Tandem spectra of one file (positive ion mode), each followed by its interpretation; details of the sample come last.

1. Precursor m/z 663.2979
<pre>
• 59.0489 <3>
• 149.0231 <53> [C8H5O3+]
• 189.0544 <17> [C11H9O3+]
• 207.0649 <78> [C11H11O4+]
• 247.0961 <19> [C14H15O4+]
• 265.1066 <13> [C14H17O5+]
• 283.0798 <3>
• 305.1378 <3>
• 323.1208 <3>
• 323.1483 <100> [C17H23O6+]
• 355.0808 <33> [C19H15O7+]
• 373.0910 <8> [C19H17O8+]
• 395.1115 <3>
• 413.1226 <10> [C22H21O8+]
• 471.1643 <21> [C25H27O9+ (loss of C9H20O4)]
• 529.2057 <4>
</pre>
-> C34H47O13+; most likely C34H46O13 as [M+H]+. No structure assigned. Class: Carboxylic acids and derivatives. Retention 1046 s.

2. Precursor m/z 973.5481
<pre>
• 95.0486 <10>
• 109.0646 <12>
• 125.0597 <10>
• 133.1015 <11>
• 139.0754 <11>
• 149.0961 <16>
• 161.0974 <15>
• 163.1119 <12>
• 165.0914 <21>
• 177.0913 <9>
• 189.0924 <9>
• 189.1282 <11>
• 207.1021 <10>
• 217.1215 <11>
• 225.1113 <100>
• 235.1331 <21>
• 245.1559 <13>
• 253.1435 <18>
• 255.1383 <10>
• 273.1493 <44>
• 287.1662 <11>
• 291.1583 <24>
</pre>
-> By mass alone: 149.0961 C10H13O+, 139.0754 C8H11O2+, 125.0597 C7H9O2+, 109.0646 C7H9O+, 95.0486 C6H7O+. Retention 1073 s.

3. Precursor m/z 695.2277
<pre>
• 149.0228 <6> [C8H5O3+]
• 171.0045 <2>
• 193.0487 <6> [C10H9O4+]
• 199.0756 <3> [C13H11O2+]
• 217.0851 <4> [C13H13O3+]
• 235.0955 <5> [C13H15O4+]
• 255.0851 <5> [C12H15O6+]
• 257.0775 <14> [C13H14NaO4+]
• 323.1476 <12> [C17H23O6+]
• 373.0868 <4>
• 385.0906 <6> [C20H17O8+]
• 401.1227 <2> [C21H21O8+]
• 427.1371 <3> [C23H23O8+]
• 441.1506 <3> [C22H26NaO8+]
• 471.1645 <3> [C25H27O9+]
• 511.1556 <7> [C25H28NaO10+ (loss of C9H12O4)]
• 557.2361 <9> [C30H37O10+ (loss of C4H3NaO4)]
• 558.2378 <2>
• 579.2200 <7>
• 597.2283 <52> [C30H38NaO11+ (loss of C4H2O3)]
• 598.2316 <16>
• 695.2282 <100> [precursor]
</pre>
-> C34H40NaO14+; most likely C34H40O14 as [M+Na]+. No structure assigned. Retention 1035 s.

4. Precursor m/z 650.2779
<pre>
• 117.0542 <100> [C5H9O3+]
• 149.0231 <36> [C8H5O3+]
• 163.0385 <22> [C9H7O3+]
• 171.0445 <11> [C11H7O2+]
• 189.0541 <27> [C11H9O3+]
• 207.0648 <26> [C11H11O4+]
• 217.0852 <20> [C13H13O3+]
• 235.0957 <17> [C13H15O4+]
• 253.1075 <10>
• 275.1270 <18> [C16H19O4+]
• 283.0804 <36> [C13H15O7+]
• 293.1376 <88> [C16H21O5+]
• 323.1122 <39> [C16H19O7+]
• 351.1422 <29> [C18H23O7+]
• 351.1794 <20> [C19H27O6+]
• 383.1093 <9>
• 385.1275 <10> [C21H21O7+]
• 401.1210 <12> [C21H21O8+]
• 415.1380 <84> [C22H23O8+]
• 441.1534 <43> [C24H25O8+]
• 499.1510 <11>
• 557.2009 <39> [C29H33O11+ (loss of C3H11NO2)]
</pre>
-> C32H44NO13+; most likely C32H40O13 as [M+NH4]+. No structure assigned. Retention 1075 s.

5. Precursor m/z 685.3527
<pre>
• 149.0229 <12> [C8H5O3+]
• 157.0497 <4> [C7H9O4+]
• 167.1062 <2> [C10H15O2+]
• 189.0543 <4> [C11H9O3+]
• 193.0492 <5> [C10H9O4+]
• 207.0649 <7> [C11H11O4+]
• 217.0851 <2> [C13H13O3+]
• 235.0956 <2> [C13H15O4+]
• 247.0961 <3> [C14H15O4+]
• 295.1181 <3>
• 305.0627 <10> [C13H14NaO7+]
• 323.1501 <1>
• 344.2096 <2>
• 363.1407 <4> [C17H24NaO7+]
• 403.1336 <11>
• 403.1743 <2> [C22H27O7+]
• 541.1313 <2>
• 555.1483 <2>
• 569.1657 <3>
• 573.1518 <2>
• 641.3628 <40> [C35H54NaO9+ (loss of CO2)]
• 685.3535 <100> [precursor]
</pre>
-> C36H54NaO11+; most likely C36H54O11 as [M+Na]+. No structure assigned. Retention 1069 s.

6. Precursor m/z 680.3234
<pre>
• 59.0489 <4> [C3H7O+]
• 117.0543 <34> [C5H9O3+]
• 149.0231 <10> [C8H5O3+]
• 163.0386 <27> [C9H7O3+]
• 184.0725 <5>
• 189.0537 <14> [C11H9O3+]
• 193.0487 <5> [C10H9O4+]
• 207.0640 <15> [C11H11O4+]
• 247.0955 <5> [C14H15O4+]
• 249.1280 <8>
• 265.1061 <5> [C14H17O5+]
• 283.0807 <22> [C13H15O7+]
• 295.1162 <4>
• 323.1123 <100> [C16H19O7+]
• 323.1471 <13> [C17H23O6+]
• 355.0800 <3>
• 369.0952 <18> [C20H17O7+]
• 373.0865 <3>
• 445.1487 <5> [C23H25O9+]
• 471.1613 <5>
• 529.1736 <8>
• 573.1935 <3>
</pre>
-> C34H50NO13+; most likely C34H46O13 as [M+NH4]+. No structure assigned. Another ion of the same compound would help confirm this. Retention 1038 s.

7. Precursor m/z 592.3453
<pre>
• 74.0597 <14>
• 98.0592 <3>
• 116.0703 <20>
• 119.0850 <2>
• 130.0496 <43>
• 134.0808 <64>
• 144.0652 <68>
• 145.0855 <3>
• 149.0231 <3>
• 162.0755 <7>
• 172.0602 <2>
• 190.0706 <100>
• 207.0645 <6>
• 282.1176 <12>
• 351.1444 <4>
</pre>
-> Formula candidates: C32H50NO9+, score 0.84. Assuming C32H50NO9+: fragments: 282.1176 C10H20NO8+, 207.0645 C11H11O4+, 190.0706 C7H12NO5+, 162.0755 C6H12NO4+. Retention 1052 s.

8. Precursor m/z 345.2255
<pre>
• 59.0488 <43> [C3H7O+]
• 71.0855 <32> [C5H11+]
• 95.0853 <25> [C7H11+]
• 99.0072 <98> [C4H3O3+]
• 107.0852 <16> [C8H11+]
• 117.0177 <100> [C4H5O4+]
• 117.0912 <25> [C6H13O2+]
• 133.1010 <25> [C10H13+]
• 157.0496 <66> [C7H9O4+ (loss of C11H24O2)]
• 157.1008 <15> [C12H13+ (loss of C6H20O6)]
• 163.1119 <15> [C11H15O+ (loss of C7H18O5)]
• 179.0708 <15>
• 189.0907 <13> [C12H13O2+ (loss of C6H20O4)]
• 239.1050 <17>
• 243.1390 <16>
• 253.1599 <17>
• 264.8438 <13>
• 267.1747 <19>
• 285.1861 <27>
• 299.2020 <26>
• 309.2233 <18>
• 327.2324 <17>
</pre>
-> Ion formula probably C18H33O6+. Retention 1075 s.
Chance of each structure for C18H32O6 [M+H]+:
  bis[1-(3-methylbutoxy)ethyl] (E)-but-2-enedioate, CC(C)CCOC(C)OC(=O)C=CC(=O)OC(C)OCCC(C)C (5%)
  bis(3-butoxypropyl) (Z)-but-2-enedioate, CCCCOCCCOC(=O)C=CC(=O)OCCCOCCCC (4%)
  bis[1-(2-methylbutan-2-yloxy)ethyl] (E)-but-2-enedioate, CCC(C)(C)OC(C)OC(=O)C=CC(=O)OC(C)OC(C)(C)CC (3%)
  none of these (88%)

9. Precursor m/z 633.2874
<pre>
• 69.0695 <11> [C5H9+]
• 131.0531 <5>
• 149.0231 <79> [C8H5O3+]
• 157.0488 <10> [C7H9O4+]
• 167.0344 <7>
• 189.0542 <19> [C11H9O3+]
• 207.0644 <66> [C11H11O4+]
• 217.0839 <5>
• 235.0952 <12> [C13H15O4+]
• 265.1065 <9> [C14H17O5+]
• 275.1268 <14> [C16H19O4+]
• 293.1371 <100> [C16H21O5+]
• 296.2506 <5>
• 323.1482 <47> [C17H23O6+]
• 351.1812 <6>
• 355.0795 <9> [C19H15O7+]
• 391.1367 <31> [C20H23O8+]
• 413.1220 <11> [C22H21O8+]
• 441.1506 <12>
• 499.1956 <11> [C27H31O9+ (loss of C6H14O3)]
• 580.8300 <5>
• 633.2829 <17> [precursor]
</pre>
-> C33H45O12+; most likely C33H44O12 as [M+H]+. No structure assigned. Retention 1040 s.

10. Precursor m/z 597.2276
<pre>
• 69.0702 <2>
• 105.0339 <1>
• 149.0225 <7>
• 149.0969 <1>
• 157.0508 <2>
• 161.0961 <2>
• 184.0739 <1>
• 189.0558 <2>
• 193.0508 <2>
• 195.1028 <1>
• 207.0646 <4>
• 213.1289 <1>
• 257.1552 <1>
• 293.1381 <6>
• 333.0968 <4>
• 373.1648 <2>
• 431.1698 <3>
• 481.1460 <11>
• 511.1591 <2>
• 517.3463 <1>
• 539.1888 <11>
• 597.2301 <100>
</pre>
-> By mass alone: 157.0508 C8H5N4+, 149.0225 C8H5O3+, 69.0702 C5H9+. Retention 1034 s.

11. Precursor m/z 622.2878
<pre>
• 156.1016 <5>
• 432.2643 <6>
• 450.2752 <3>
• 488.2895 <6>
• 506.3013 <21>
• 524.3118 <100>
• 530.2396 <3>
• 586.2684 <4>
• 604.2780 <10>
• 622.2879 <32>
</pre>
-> Neutral losses: H2O to 604.2780, H3PO4 to 524.3118. By mass alone: 156.1016 C8H14NO2+. Retention 1067 s.

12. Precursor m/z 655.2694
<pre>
• 69.0696 <2> [C5H9+]
• 149.0231 <14> [C8H5O3+]
• 189.0536 <2> [C11H9O3+]
• 193.0492 <9> [C10H9O4+]
• 199.0759 <2>
• 207.0642 <3> [C11H11O4+]
• 217.0858 <4> [C13H13O3+]
• 235.0965 <3> [C13H15O4+]
• 247.0949 <1> [C14H15O4+]
• 261.1115 <2> [C15H17O4+]
• 305.0988 <6> [C14H18NaO6+]
• 355.0783 <1> [C17H16NaO7+]
• 359.0739 <2> [C18H15O8+]
• 383.1104 <1> [C21H19O7+]
• 385.0904 <2> [C20H17O8+]
• 401.1198 <2> [C19H22NaO8+]
• 403.1716 <5> [C20H28NaO7+]
• 427.1375 <11> [C23H23O8+]
• 539.1879 <24> [C27H32NaO10+ (loss of C6H12O2)]
• 540.1902 <2>
• 569.1974 <5> [C28H34NaO11+ (loss of C5H10O)]
• 655.2706 <100> [precursor]
</pre>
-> Ion formula probably C33H44NaO12+. Retention 1040 s.

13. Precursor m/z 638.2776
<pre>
• 69.0693 <12> [C5H9+]
• 99.0074 <5> [C4H3O3+]
• 107.0438 <2>
• 140.9234 <3>
• 149.0225 <20> [C8H5O3+]
• 154.1636 <3>
• 167.0343 <5> [C8H7O4+]
• 185.0802 <48> [C9H13O4+]
• 217.0859 <12> [C13H13O3+]
• 224.8326 <2>
• 233.2470 <3>
• 235.0956 <38> [C13H15O4+]
• 253.1076 <11>
• 294.1858 <3>
• 308.1757 <2>
• 321.1683 <82> [C18H25O5+]
• 351.1055 <24> [C17H19O8+]
• 365.8292 <2>
• 419.1688 <100> [C22H27O8+]
• 429.5006 <3>
• 446.2032 <3>
• 616.2056 <3>
</pre>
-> C31H44NO13+; most likely C31H40O13 as [M+NH4]+. No structure assigned. Class: Carboxylic acids and derivatives. Retention 1066 s.

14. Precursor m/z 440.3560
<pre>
• 57.0701 <10> [C4H9+]
• 59.0488 <13> [C3H7O+]
• 71.0852 <24> [C5H11+]
• 83.0852 <8> [C6H11+]
• 85.1008 <43> [C6H13+]
• 87.0441 <3>
• 89.0593 <81> [C4H9O2+]
• 97.1012 <3>
• 99.1165 <6> [C7H15+]
• 107.0696 <7> [C4H11O3+]
• 115.1114 <7> [C7H15O+]
• 117.0907 <7> [C6H13O2+]
• 130.0869 <4>
• 133.0856 <100> [C6H13O3+]
• 141.1640 <7> [C10H21+]
• 151.0971 <4>
• 173.1533 <11> [C10H21O2+]
• 177.1117 <29> [C8H17O4+]
• 195.1218 <7> [C8H19O5+]
• 239.1482 <6> [C10H23O6+]
• 283.1747 <27> [C12H27O7+ (loss of C10H23N)]
• 423.3308 <7> [C22H47O7+ (loss of NH3)]
</pre>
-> Tentatively CCCCCCCCCCOCCOCCOCCOCCOCCOCCO or a related isomer (C22H46O7, [M+NH4]+). Retention 1049 s.
Chance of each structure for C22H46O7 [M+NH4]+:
  CCCCCCCCCCOCCOCCOCCOCCOCCOCCO (62%)
  CC(C)CCCCCCCOCCOCCOCCOCCOCCOCCO (6%)
  none of these (32%)

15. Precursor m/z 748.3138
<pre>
• 69.0694 <6> [C5H9+]
• 149.0230 <59> [C8H5O3+]
• 157.0493 <9> [C7H9O4+]
• 189.0544 <8> [C11H9O3+]
• 193.0481 <7> [C10H9O4+]
• 207.0647 <100> [C11H11O4+]
• 235.0960 <52> [C13H15O4+]
• 247.0944 <6>
• 265.1060 <7> [C14H17O5+]
• 275.1263 <10> [C16H19O4+]
• 293.1385 <16>
• 323.1477 <43> [C17H23O6+]
• 337.1258 <5>
• 351.1788 <22> [C19H27O6+]
• 355.0795 <10> [C19H15O7+]
• 383.1114 <8> [C21H19O7+]
• 385.0893 <4> [C20H17O8+]
• 391.1377 <16> [C20H23O8+]
• 401.1217 <8> [C21H21O8+]
• 441.1539 <40> [C24H25O8+]
• 471.1636 <9> [C25H27O9+]
• 499.1935 <5> [C27H31O9+]
</pre>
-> C37H50NO15+; most likely C37H46O15 as [M+NH4]+. No structure assigned. Retention 1080 s.

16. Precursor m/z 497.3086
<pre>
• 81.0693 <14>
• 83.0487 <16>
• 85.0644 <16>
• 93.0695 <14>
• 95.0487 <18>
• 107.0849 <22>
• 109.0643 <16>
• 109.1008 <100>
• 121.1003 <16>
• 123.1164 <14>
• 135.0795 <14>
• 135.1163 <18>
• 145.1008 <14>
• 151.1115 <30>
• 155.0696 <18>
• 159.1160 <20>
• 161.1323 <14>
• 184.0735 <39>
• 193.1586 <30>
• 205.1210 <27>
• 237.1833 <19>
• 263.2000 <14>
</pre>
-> By mass alone: 161.1323 C12H17+, 159.1160 C12H15+, 155.0696 C8H11O3+, 151.1115 C10H15O+, 145.1008 C11H13+, 135.1163 C10H15+, 135.0795 C9H11O+, 123.1164 C9H15+, 121.1003 C9H13+, 109.1008 C8H13+, 109.0643 C7H9O+, 107.0849 C8H11+, 95.0487 C6H7O+, 93.0695 C7H9+, 85.0644 C5H9O+, 83.0487 C5H7O+, 81.0693 C6H9+. Retention 1071 s.

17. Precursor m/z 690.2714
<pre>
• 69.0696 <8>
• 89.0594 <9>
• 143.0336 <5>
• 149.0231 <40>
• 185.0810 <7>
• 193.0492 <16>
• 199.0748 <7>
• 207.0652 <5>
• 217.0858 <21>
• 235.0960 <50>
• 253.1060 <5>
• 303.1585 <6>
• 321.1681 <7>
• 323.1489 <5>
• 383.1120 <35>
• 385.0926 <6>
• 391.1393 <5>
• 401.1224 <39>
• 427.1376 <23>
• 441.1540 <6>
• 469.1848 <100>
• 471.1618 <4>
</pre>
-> By mass alone: 143.0336 C6H7O4+, 89.0594 C4H9O2+, 69.0696 C5H9+. Retention 1039 s.

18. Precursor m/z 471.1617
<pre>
• 69.0696 <7> [C5H9+]
• 149.0230 <100> [C8H5O3+]
• 150.0264 <6>
• 193.0491 <44> [C10H9O4+]
• 194.0525 <3>
• 199.0749 <11> [C13H11O2+]
• 217.0854 <32> [C13H13O3+]
• 218.0888 <3>
• 255.0859 <3>
• 261.1116 <14> [C15H17O4+]
• 341.0648 <37> [C18H13O7+ (loss of C7H14O2)]
• 342.0684 <5>
• 359.0755 <7> [C18H15O8+ (loss of C7H12O)]
• 385.0910 <28> [C20H17O8+ (loss of C5H10O)]
• 386.0942 <4>
• 403.1016 <7> [C20H19O9+ (loss of C5H8)]
• 427.1381 <3>
• 471.1630 <39> [precursor]
</pre>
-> Ion formula probably C25H27O9+. Another ion of the same compound would help confirm this. Retention 1064 s.

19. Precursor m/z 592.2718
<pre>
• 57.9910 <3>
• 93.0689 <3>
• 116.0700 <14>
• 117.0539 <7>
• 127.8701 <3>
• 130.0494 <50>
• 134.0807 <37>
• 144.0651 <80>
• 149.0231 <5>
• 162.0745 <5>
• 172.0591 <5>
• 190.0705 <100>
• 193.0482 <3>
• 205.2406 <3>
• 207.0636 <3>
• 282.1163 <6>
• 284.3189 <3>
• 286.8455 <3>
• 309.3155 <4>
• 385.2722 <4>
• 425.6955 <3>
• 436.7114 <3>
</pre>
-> By mass alone: 144.0651 C6H10NO3+, 134.0807 C5H12NO3+, 130.0494 C5H8NO3+, 117.0539 C5H9O3+, 116.0700 C5H10NO2+. Retention 1031 s.

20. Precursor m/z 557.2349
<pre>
• 59.0488 <5> [C3H7O+]
• 69.0695 <7> [C5H9+]
• 149.0229 <100> [C8H5O3+]
• 171.0434 <6> [C11H7O2+]
• 189.0540 <46> [C11H9O3+]
• 193.0488 <4>
• 207.0645 <41> [C11H11O4+]
• 217.0852 <22> [C13H13O3+]
• 235.0957 <10> [C13H15O4+]
• 247.0956 <14> [C14H15O4+]
• 253.1062 <12> [C13H17O5+]
• 265.1064 <3>
• 275.1270 <10> [C16H19O4+]
• 293.1373 <11> [C16H21O5+]
• 355.0801 <13> [C19H15O7+]
• 373.0906 <13> [C19H17O8+ (loss of C11H20O2)]
• 383.1113 <21> [C21H19O7+ (loss of C9H18O3)]
• 385.1279 <4>
• 401.1222 <25> [C21H21O8+ (loss of C9H16O2)]
• 413.1220 <7> [C22H21O8+ (loss of C8H16O2)]
• 441.1530 <26> [C24H25O8+ (loss of C6H12O2)]
• 499.1945 <5> [C27H31O9+ (loss of C3H6O)]
</pre>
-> Ion formula probably C30H37O10+. Retention 1030 s.

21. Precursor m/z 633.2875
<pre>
• 59.0490 <11> [C3H7O+]
• 69.0694 <10> [C5H9+]
• 149.0229 <100> [C8H5O3+]
• 189.0540 <35> [C11H9O3+]
• 207.0645 <97> [C11H11O4+]
• 217.0857 <23> [C13H13O3+]
• 235.0963 <20> [C13H15O4+]
• 247.0965 <9> [C14H15O4+]
• 253.1059 <16> [C13H17O5+]
• 265.1073 <7>
• 275.1271 <20> [C16H19O4+]
• 293.1375 <75> [C16H21O5+]
• 323.1476 <49> [C17H23O6+]
• 351.1787 <28> [C19H27O6+]
• 355.0805 <17> [C19H15O7+]
• 373.0900 <23> [C19H17O8+]
• 383.1116 <36> [C21H19O7+]
• 401.1221 <39> [C21H21O8+]
• 441.1532 <84> [C24H25O8+ (loss of C9H20O4)]
• 489.1710 <16>
• 499.1955 <27> [C27H31O9+ (loss of C6H14O3)]
• 557.2368 <10> [C30H37O10+ (loss of C3H8O2)]
</pre>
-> Ion formula probably C33H45O12+. Retention 1062 s.

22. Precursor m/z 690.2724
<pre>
• 69.0695 <16> [C5H9+]
• 143.0337 <9> [C6H7O4+]
• 149.0228 <83> [C8H5O3+]
• 185.0802 <40> [C9H13O4+]
• 193.0488 <70> [C10H9O4+]
• 199.0755 <14> [C13H11O2+]
• 217.0850 <36> [C13H13O3+]
• 235.0950 <38> [C13H15O4+]
• 255.0857 <28> [C12H15O6+]
• 261.1118 <11> [C15H17O4+]
• 279.1220 <14> [C15H19O5+]
• 323.1478 <100> [C17H23O6+]
• 351.1065 <15> [C17H19O8+]
• 377.1201 <14>
• 383.1125 <18> [C21H19O7+]
• 385.0901 <40> [C20H17O8+]
• 401.1207 <22> [C21H21O8+]
• 419.1687 <66> [C22H27O8+]
• 427.1378 <16> [C23H23O8+]
• 469.1817 <23>
• 471.1634 <32> [C25H27O9+]
• 611.2114 <13> [C32H35O12+ (loss of C2H9NO2)]
</pre>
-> C34H44NO14+; most likely C34H40O14 as [M+NH4]+. No structure assigned. Retention 1063 s.

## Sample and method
Source given for the study: environmental samples
Mass spectrometer: LTQ Orbitrap Elite
Material: bulk seawater dissolved organic matter
Extract: solid phase extraction, PPL 200 mg
Title: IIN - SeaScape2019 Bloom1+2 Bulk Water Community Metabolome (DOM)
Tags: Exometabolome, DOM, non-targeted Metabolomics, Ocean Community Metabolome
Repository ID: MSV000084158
